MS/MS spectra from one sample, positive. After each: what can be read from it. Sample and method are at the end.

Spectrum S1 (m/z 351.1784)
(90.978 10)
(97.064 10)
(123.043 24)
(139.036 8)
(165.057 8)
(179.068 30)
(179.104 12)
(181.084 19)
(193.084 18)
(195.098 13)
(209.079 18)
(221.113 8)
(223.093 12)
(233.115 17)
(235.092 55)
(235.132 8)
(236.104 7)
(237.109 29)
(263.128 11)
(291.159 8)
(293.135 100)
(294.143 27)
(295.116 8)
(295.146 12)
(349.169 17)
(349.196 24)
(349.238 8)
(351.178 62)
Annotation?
Best ion formula, uncertain: C17H28NaO6+. A better scan would help confirm this. Observed at 10.0 min.

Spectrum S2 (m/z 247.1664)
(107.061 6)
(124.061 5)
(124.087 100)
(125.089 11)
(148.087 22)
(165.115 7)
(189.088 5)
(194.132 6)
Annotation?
Best ion formula, uncertain: C12H19N6+. Estimated probability 0.74. Observed at 7.8 min.
Fragment ions: 107.061 C6H7N2+ (loss of C6H12N4); 124.087 C6H10N3+ (loss of C6H9N3); 148.087 C8H10N3+ (loss of C4H9N3); 165.115 C8H13N4+ (loss of C4H6N2); 189.088 C8H9N6+ (loss of C4H10)

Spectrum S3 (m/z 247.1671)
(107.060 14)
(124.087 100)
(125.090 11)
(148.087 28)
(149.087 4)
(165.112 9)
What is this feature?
Best ion formula, uncertain: C12H19N6+. Estimated probability 0.74. Observed at 8.4 min.
Fragment ions: 107.060 C6H7N2+ (loss of C6H12N4); 124.087 C6H10N3+ (loss of C6H9N3); 148.087 C8H10N3+ (loss of C4H9N3)

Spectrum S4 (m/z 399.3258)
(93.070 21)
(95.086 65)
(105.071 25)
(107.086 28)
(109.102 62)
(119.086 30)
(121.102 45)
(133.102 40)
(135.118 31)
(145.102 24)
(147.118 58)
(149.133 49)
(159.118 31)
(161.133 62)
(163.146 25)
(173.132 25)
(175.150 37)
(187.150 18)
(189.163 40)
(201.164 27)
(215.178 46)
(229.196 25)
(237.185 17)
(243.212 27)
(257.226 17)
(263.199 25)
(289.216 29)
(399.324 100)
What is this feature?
Likely formula C27H46O4 ([M+H-2H2O]+, ion C27H43O2+). Estimated probability 0.74. Observed at 6.8 min.
Fragment ions: 93.070 C7H9+; 95.086 C7H11+; 105.071 C8H9+; 107.086 C8H11+; 109.102 C8H13+; 119.086 C9H11+; 121.102 C9H13+; 133.102 C10H13+; 145.102 C11H13+; 147.118 C11H15+; 149.133 C11H17+; 159.118 C12H15+; 161.133 C12H17+; 173.132 C13H17+; 201.164 C15H21+ (loss of C12H22O2); 229.196 C17H25+ (loss of C10H18O2); 237.185 C15H25O2+ (loss of C12H18); 243.212 C18H27+ (loss of C9H16O2); 257.226 C19H29+ (loss of C8H14O2); 289.216 C19H29O2+ (loss of C8H14); 399.324 C27H43O2+ (precursor)
Chance of each structure: 3beta,7beta-Dihydroxy-5beta-cholestan-26-oic acid, CC(CCCC(C)C1CCC2C3C(O)CC4CC(O)CCC4(C)C3CCC12C)C(=O)O as [M+H-2H2O]+: 0.21; 3-hydroxy-5-cholestenoic acid, CC(CCCC(C)C1CCC2C3CC=C4CC(O)CCC4(C)C3CCC12C)C(=O)O as [M+H-H2O]+: 0.20; something else: 0.59

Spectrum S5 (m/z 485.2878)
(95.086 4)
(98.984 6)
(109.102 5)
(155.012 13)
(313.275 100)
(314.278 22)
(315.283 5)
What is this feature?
Likely the lipid LPG 16:0 (C22H45O9P, [M+H]+). Estimated probability 0.86. Observed at 6.7 min.
Fragment ions: 95.086 C7H11+; 98.984 H4O4P+; 109.102 C8H13+; 313.275 C19H37O3+ (loss of C3H9O6P)

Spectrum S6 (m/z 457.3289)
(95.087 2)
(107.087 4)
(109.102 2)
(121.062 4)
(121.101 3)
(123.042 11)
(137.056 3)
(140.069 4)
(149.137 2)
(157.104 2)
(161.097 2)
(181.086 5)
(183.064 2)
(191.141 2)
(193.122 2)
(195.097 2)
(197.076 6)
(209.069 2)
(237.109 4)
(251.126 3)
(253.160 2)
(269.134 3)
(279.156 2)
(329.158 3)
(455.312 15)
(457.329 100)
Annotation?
Best ion formula, uncertain: C27H46NaO4+. A better scan would help confirm this. Observed at 6.8 min.

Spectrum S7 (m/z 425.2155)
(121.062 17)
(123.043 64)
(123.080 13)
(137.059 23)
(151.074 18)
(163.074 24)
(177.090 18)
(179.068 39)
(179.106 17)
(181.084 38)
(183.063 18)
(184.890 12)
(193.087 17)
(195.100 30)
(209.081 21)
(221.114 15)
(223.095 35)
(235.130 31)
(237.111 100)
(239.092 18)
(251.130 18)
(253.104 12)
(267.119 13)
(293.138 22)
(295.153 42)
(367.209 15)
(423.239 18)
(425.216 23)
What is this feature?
Likely formula C20H34O8 ([M+Na]+, ion C20H34NaO8+). Estimated probability 0.90. Observed at 9.9 min.
Fragment ions: 121.062 C6H10NaO+; 137.059 C8H9O2+; 151.074 C7H12NaO2+; 163.074 C8H12NaO2+; 177.090 C9H14NaO2+; 179.068 C8H12NaO3+; 181.084 C8H14NaO3+; 183.063 C7H12NaO4+; 193.087 C11H13O3+; 195.100 C9H16NaO3+; 209.081 C11H13O4+; 221.114 C11H18NaO3+; 223.095 C10H16NaO4+; 235.130 C12H20NaO3+ (loss of C8H14O5); 237.111 C11H18NaO4+ (loss of C9H16O4); 239.092 C12H15O5+ (loss of C8H19NaO3); 253.104 C11H18NaO5+ (loss of C9H16O3); 293.138 C14H22NaO5+ (loss of C6H12O3); 295.153 C14H24NaO5+ (loss of C6H10O3); 367.209 C18H32NaO6+ (loss of C2H2O2); 425.216 C20H34NaO8+ (precursor)

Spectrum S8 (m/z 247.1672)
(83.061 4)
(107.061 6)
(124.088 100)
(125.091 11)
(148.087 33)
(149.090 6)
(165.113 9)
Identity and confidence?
Best ion formula, uncertain: C12H19N6+. Estimated probability 0.74. Observed at 10.0 min.
Fragment ions: 83.061 C4H7N2+ (loss of C8H12N4); 107.061 C6H7N2+ (loss of C6H12N4); 124.088 C6H10N3+ (loss of C6H9N3); 148.087 C8H10N3+ (loss of C4H9N3)

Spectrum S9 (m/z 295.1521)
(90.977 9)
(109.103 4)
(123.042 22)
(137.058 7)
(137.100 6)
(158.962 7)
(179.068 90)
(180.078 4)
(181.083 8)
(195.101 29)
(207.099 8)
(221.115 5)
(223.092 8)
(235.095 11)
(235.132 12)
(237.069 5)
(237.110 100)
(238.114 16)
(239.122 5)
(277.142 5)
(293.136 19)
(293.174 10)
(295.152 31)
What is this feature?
Best ion formula, uncertain: C14H24NaO5+. Estimated probability 0.80. Observed at 9.7 min.
Fragment ions: 137.058 C6H10NaO2+ (loss of C8H14O3); 179.068 C8H12NaO3+ (loss of C6H12O2); 181.083 C8H14NaO3+ (loss of C6H10O2); 195.101 C9H16NaO3+ (loss of C5H8O2); 207.099 C10H16NaO3+ (loss of C4H8O2); 221.115 C11H18NaO3+ (loss of C3H6O2); 235.095 C11H16NaO4+ (loss of C3H8O); 235.132 C12H20NaO3+ (loss of C2H4O2); 237.110 C11H18NaO4+ (loss of C3H6O); 277.142 C14H22NaO4+ (loss of H2O); 295.152 C14H24NaO5+ (precursor)
Chance of each structure for C14H24O5 [M+Na]+: 1,2-bis[(4S)-2,2-dimethyl-1,3-dioxolan-4-yl]but-3-en-2-ol, C=CC(O)(CC1COC(C)(C)O1)C1COC(C)(C)O1: 0.16; something else: 0.84

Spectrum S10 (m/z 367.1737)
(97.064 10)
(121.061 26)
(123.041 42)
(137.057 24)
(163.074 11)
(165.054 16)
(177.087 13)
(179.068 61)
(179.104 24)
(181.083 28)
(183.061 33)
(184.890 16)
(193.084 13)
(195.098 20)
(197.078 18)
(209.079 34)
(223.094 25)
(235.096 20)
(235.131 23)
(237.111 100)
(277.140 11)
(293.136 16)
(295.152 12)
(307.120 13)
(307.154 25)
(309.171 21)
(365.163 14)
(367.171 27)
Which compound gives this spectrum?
Likely formula C17H28O7 ([M+Na]+, ion C17H28NaO7+). A better scan would help confirm this. Estimated probability 0.77. Observed at 9.8 min.
Fragment ions: 97.064 C6H9O+; 137.057 C6H10NaO2+; 163.074 C8H12NaO2+; 165.054 C9H9O3+; 179.068 C8H12NaO3+ (loss of C9H16O4); 179.104 C9H16NaO2+ (loss of C8H12O5); 181.083 C8H14NaO3+ (loss of C9H14O4); 193.084 C9H14NaO3+ (loss of C8H14O4); 197.078 C8H14NaO4+ (loss of C9H14O3); 209.079 C9H14NaO4+ (loss of C8H14O3); 223.094 C10H16NaO4+ (loss of C7H12O3); 235.096 C11H16NaO4+ (loss of C6H12O3); 235.131 C12H20NaO3+ (loss of C5H8O4); 237.111 C11H18NaO4+ (loss of C6H10O3); 277.140 C14H22NaO4+ (loss of C3H6O3); 293.136 C14H22NaO5+ (loss of C3H6O2); 295.152 C14H24NaO5+ (loss of C3H4O2); 307.154 C17H23O5+ (loss of H5NaO2); 309.171 C17H25O5+ (loss of H3NaO2); 367.171 C17H28NaO7+ (precursor)

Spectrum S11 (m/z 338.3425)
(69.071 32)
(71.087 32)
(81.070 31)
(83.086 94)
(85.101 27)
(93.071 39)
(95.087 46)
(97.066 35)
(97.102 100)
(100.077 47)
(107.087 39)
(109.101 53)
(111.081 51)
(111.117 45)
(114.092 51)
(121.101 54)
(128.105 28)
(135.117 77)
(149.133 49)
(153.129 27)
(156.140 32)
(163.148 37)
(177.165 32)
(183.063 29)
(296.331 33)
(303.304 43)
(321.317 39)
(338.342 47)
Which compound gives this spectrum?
Likely formula C22H43NO ([M+H]+, ion C22H44NO+). Estimated probability 0.95. Observed at 9.6 min.
Fragment ions: 69.071 C5H9+; 81.070 C6H9+; 83.086 C6H11+; 85.101 C6H13+; 95.087 C7H11+; 97.066 C6H9O+; 97.102 C7H13+; 100.077 C5H10NO+; 107.087 C8H11+; 109.101 C8H13+; 111.081 C7H11O+; 111.117 C8H15+; 114.092 C6H12NO+; 121.101 C9H13+; 135.117 C10H15+; 149.133 C11H17+ (loss of C11H27NO); 163.148 C12H19+ (loss of C10H25NO); 177.165 C13H21+ (loss of C9H23NO); 296.331 C20H42N+ (loss of C2H2O); 303.304 C22H39+ (loss of H2O + NH3); 321.317 C22H41O+ (loss of NH3); 338.342 C22H44NO+ (precursor)

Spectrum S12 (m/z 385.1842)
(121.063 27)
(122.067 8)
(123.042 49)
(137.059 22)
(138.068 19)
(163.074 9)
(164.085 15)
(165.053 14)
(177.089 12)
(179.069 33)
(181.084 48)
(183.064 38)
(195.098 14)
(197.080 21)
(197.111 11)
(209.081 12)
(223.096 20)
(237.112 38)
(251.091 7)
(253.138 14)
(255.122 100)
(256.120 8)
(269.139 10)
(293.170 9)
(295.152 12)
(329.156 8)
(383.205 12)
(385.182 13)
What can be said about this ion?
Best ion formula, uncertain: C17H30NaO8+. Estimated probability 0.60. Observed at 9.7 min.
Fragment ions: 121.063 C6H10NaO+; 138.068 C8H10O2+•; 165.053 C7H10NaO3+; 177.089 C9H14NaO2+; 179.069 C8H12NaO3+; 181.084 C8H14NaO3+; 183.064 C7H12NaO4+; 197.080 C8H14NaO4+ (loss of C9H16O4); 209.081 C11H13O4+ (loss of C6H17NaO4); 223.096 C10H16NaO4+ (loss of C7H14O4); 255.122 C11H20NaO5+ (loss of C6H10O3); 269.139 C14H21O5+ (loss of C3H9NaO3); 295.152 C14H24NaO5+ (loss of C3H6O3); 385.182 C17H30NaO8+ (precursor)

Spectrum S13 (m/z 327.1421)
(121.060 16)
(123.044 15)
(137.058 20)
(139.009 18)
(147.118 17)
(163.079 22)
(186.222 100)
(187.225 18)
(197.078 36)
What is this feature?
Best ion formula, uncertain: C14H24NaO7+. The call may need more than this one scan. Observed at 7.4 min.

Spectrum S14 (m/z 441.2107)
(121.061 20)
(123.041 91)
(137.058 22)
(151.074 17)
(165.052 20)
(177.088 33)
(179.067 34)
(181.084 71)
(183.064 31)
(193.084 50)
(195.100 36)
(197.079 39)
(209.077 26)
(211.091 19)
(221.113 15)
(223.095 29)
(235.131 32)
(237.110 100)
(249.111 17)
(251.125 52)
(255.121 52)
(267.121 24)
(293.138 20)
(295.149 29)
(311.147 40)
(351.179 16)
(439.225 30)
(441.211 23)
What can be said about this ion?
Likely formula C20H34O9 ([M+Na]+, ion C20H34NaO9+). A better scan would help confirm this. Estimated probability 0.80. Observed at 10.0 min.
Fragment ions: 137.058 C6H10NaO2+; 151.074 C7H12NaO2+; 165.052 C7H10NaO3+; 177.088 C9H14NaO2+; 181.084 C8H14NaO3+; 183.064 C7H12NaO4+; 193.084 C9H14NaO3+; 195.100 C9H16NaO3+; 197.079 C8H14NaO4+; 223.095 C10H16NaO4+; 235.131 C12H20NaO3+; 237.110 C11H18NaO4+; 249.111 C12H18NaO4+ (loss of C8H16O5); 251.125 C12H20NaO4+ (loss of C8H14O5); 255.121 C11H20NaO5+ (loss of C9H14O4); 267.121 C12H20NaO5+ (loss of C8H14O4); 293.138 C14H22NaO5+ (loss of C6H12O4); 311.147 C14H24NaO6+ (loss of C6H10O3); 441.211 C20H34NaO9+ (precursor)

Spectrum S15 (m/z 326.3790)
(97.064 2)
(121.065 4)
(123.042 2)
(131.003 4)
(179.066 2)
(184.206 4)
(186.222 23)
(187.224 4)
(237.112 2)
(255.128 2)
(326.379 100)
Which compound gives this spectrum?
[M]+ of C22H48N; a weak lead is Didecyl-dimethylammonium, CCCCCCCCCC[N+](C)(C)CCCCCCCCCC or something close to it. Estimated probability 0.62. Observed at 7.4 min.
Fragment ions: 184.206 C12H26N+ (loss of C10H22); 186.222 C12H28N+ (loss of C10H20); 326.379 C22H48N+ (precursor)
Chance of each structure for C22H48N [M]+: Didecyl-dimethylammonium, CCCCCCCCCC[N+](C)(C)CCCCCCCCCC: 0.62; decyl-dimethyl-(8-methylnonyl)azanium, CCCCCCCCCC[N+](C)(C)CCCCCCCC(C)C: 0.04; something else: 0.34

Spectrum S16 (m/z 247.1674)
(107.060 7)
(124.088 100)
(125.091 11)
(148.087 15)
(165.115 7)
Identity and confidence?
Best ion formula, uncertain: C12H19N6+. Estimated probability 0.74. Observed at 8.9 min.
Fragment ions: 107.060 C6H7N2+ (loss of C6H12N4); 124.088 C6H10N3+ (loss of C6H9N3); 148.087 C8H10N3+ (loss of C4H9N3)

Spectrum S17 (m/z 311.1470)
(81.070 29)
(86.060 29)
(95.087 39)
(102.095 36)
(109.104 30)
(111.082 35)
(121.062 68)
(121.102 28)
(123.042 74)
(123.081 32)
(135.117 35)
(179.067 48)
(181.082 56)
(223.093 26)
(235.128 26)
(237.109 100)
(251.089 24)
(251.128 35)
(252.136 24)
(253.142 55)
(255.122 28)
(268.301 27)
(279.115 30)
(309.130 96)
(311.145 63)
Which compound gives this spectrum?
Best ion formula, uncertain: C14H24NaO6+. Observed at 9.0 min.

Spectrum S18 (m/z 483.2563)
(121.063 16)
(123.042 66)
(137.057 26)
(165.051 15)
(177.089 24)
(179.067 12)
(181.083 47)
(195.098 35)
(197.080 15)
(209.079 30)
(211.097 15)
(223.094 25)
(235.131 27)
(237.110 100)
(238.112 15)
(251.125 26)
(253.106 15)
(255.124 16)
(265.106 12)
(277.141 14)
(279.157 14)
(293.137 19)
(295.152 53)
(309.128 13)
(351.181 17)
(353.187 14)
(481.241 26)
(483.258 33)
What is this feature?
Formula: undetermined. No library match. Observed at 10.1 min.

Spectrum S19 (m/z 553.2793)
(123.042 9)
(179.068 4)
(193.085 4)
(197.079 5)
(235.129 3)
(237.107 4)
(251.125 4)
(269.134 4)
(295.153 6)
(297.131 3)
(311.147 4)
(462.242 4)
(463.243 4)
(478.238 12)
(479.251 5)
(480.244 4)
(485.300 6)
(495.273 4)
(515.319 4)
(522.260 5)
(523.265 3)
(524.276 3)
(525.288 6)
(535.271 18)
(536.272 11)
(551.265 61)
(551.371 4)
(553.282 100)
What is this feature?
Best ion formula, uncertain: C30H42NaO8+. A better scan would help confirm this. Observed at 7.6 min.

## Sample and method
Species: Ceratotherium simum simum
Mass spectrometer: maXis
Study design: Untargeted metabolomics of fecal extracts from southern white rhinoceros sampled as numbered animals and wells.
Extract: methanol
Method: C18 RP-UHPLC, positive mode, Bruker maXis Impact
Material: feces
Study: SD Zoo - TheWilds - Maxis
MassIVE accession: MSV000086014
